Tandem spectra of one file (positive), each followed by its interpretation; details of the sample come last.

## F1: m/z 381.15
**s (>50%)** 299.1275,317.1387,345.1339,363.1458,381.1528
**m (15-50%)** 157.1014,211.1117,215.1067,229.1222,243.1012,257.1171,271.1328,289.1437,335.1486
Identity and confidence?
Likely calcium adduct ion: CaC14H31NO6S+. (p = 0.53). RT 278 s.

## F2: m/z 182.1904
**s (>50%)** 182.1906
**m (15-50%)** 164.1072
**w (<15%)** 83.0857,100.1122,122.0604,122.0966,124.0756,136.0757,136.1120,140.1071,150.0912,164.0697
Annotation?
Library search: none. No formula scored well. By mass alone: 100.1122 C6H14N+, 83.0857 C6H11+. RT 280 s.

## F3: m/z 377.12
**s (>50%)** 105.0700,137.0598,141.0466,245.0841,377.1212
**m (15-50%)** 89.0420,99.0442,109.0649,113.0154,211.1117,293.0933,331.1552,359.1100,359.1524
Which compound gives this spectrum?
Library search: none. No formula scored well. By mass alone: 105.0700 C8H9+. RT 283 s.

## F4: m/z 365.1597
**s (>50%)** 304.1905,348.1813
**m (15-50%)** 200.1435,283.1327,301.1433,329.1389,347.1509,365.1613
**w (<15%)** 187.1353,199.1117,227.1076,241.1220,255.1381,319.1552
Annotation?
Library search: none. No formula scored well. RT 287 s.

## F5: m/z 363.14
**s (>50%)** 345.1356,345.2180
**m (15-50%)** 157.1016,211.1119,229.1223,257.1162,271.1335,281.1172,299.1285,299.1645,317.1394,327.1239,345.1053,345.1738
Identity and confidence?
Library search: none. No formula scored well. RT 283 s.

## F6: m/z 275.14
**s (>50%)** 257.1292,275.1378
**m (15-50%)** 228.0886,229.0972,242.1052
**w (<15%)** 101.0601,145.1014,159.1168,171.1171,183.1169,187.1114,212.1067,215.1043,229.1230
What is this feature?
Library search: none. No formula scored well. By mass alone: 171.1171 C13H15+, 101.0601 C5H9O2+. RT 284 s.

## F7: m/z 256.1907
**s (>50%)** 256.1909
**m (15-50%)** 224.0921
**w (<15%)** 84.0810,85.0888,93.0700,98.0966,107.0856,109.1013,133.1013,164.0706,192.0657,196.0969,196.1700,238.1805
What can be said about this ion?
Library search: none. No formula scored well. By mass alone: 109.1013 C8H13+, 107.0856 C8H11+, 98.0966 C6H12N+, 93.0700 C7H9+, 84.0810 C5H10N+. RT 279 s.

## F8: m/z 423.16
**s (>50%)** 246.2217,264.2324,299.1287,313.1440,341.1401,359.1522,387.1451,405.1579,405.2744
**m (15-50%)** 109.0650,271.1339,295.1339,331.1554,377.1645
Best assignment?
Likely calcium adduct ion: CaC16H33NO7S+. This scan alone may not settle the call. (p = 0.80). RT 282 s.

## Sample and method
Source given for the study: environmental samples
Instrument: Q Exactive
Method: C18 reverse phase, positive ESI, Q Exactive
Latitude and longitude as deposited: 34.85 N, 121.49 W
Material: seawater dissolved organic matter
Extract: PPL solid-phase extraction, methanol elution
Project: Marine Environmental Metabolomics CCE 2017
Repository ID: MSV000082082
